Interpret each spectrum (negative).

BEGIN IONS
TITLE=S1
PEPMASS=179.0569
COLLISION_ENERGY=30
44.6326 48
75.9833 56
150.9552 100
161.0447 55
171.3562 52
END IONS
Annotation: Tentative composition C6H11O6-. Some main peaks are unassigned, so the spectrum may be mixed. tR 1.5 min.

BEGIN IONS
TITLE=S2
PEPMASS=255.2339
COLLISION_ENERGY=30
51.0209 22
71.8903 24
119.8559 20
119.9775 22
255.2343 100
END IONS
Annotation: Tentative composition C16H31O2-. tR 1.5 min.

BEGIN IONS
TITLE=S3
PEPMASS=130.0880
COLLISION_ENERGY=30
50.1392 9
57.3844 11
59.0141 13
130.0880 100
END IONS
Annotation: Composition C6H12NO2-; not identified further. This scan alone may not settle the call. tR 1.5 min.

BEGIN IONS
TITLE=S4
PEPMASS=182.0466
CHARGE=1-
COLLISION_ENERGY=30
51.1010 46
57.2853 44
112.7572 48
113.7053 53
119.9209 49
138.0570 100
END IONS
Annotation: Composition C8H8NO4-; not identified further. This scan alone may not settle the call. Some main peaks are unassigned, so the spectrum may be mixed. tR 1.5 min.

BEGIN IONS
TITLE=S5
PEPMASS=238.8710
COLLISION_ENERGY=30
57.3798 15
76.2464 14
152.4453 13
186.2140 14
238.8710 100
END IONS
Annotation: Likely inorganic or metal-containing ion. This scan alone may not settle the call. tR 1.5 min.

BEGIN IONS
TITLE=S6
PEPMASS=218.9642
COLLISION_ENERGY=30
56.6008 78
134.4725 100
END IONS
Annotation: Likely inorganic or metal-containing ion. This scan alone may not settle the call. tR 1.5 min.

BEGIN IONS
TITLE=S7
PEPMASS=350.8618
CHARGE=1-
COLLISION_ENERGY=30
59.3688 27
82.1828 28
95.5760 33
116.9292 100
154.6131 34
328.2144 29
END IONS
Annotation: Likely inorganic or metal-containing ion. This scan alone may not settle the call. tR 1.6 min.

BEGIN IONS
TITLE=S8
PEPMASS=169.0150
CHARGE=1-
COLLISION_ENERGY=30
40.5835 15
64.3036 13
73.9979 14
83.3022 13
119.2443 12
122.7391 13
125.0249 100 C6H5O3- (CO2 lost)
169.0154 56 precursor
END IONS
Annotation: Composition C7H5O5-; not identified further. This scan alone may not settle the call. tR 1.6 min.

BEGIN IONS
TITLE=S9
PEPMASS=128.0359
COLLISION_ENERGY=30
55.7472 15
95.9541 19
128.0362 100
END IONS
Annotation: Composition C5H6NO3-; not identified further. This scan alone may not settle the call. tR 1.6 min.

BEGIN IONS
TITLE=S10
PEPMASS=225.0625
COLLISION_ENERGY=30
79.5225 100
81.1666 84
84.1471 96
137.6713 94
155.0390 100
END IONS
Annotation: Tentative composition C7H13O8-. Another ion of the same compound would help confirm this. Some main peaks are unassigned, so the spectrum may be mixed. tR 1.6 min.

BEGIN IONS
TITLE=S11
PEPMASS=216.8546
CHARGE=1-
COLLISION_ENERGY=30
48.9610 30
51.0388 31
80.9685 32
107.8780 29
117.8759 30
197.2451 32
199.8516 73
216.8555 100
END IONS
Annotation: Likely inorganic or metal-containing ion. tR 1.6 min.

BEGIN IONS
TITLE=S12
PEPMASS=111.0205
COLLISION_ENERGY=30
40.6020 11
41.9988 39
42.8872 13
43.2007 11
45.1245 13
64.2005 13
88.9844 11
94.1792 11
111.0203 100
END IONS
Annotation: Composition C4H3N2O2-; not identified further. This scan alone may not settle the call. tR 1.6 min.

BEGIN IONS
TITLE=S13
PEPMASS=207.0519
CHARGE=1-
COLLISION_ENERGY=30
73.0302 65 C3H5O2-
87.4491 35
121.9453 35
161.0463 100 C6H9O5- (CH2O2 lost)
181.5649 35
END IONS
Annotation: Composition C7H11O7-; not identified further. tR 1.6 min.

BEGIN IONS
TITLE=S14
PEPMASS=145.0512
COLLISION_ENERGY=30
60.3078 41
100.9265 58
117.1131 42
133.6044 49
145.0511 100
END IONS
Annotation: Composition C6H9O4-; not identified further. This scan alone may not settle the call. Some main peaks are unassigned, so the spectrum may be mixed. tR 1.6 min.

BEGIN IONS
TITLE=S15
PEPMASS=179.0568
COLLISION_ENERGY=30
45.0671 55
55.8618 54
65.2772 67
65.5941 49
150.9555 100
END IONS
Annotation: Tentative composition C6H11O6-. This scan alone may not settle the call. Some main peaks are unassigned, so the spectrum may be mixed. The spectrum may be mixed. tR 1.6 min.

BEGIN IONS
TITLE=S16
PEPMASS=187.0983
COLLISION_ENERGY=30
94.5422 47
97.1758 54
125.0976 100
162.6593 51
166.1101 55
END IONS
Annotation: Composition C9H15O4-; not identified further. This scan alone may not settle the call. Some main peaks are unassigned, so the spectrum may be mixed. The spectrum may be mixed. tR 1.6 min.

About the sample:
MS platform: Thermo Orbitrap Exploris 120
This injection: treatment: psychrophilic isolate inoculated, 6.5 C for 10 days; method: negative ion mode; strain: isolate A40; group: psychrophile; material: sterilized milk culture; chromatography: Reversed phase; ACQUITY UPLC HSS T3 (150 x 2.1mm,1.8um)
Study: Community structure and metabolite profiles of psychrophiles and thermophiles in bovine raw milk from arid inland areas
